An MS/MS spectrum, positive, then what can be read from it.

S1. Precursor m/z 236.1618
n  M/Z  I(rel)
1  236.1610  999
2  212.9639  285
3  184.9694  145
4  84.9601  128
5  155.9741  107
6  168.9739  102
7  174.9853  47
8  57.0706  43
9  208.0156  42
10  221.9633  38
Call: Composition C12H23NNaO2+; not identified further. This ion alone may not settle the call. RT 301 s.

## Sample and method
MS platform: Q Exactive
Method: polar C18, positive mode, Q Exactive
Run type: standard
Data set: Carnitine Blood Plasma Acute and Chronic Stage - Positive Mode
MassIVE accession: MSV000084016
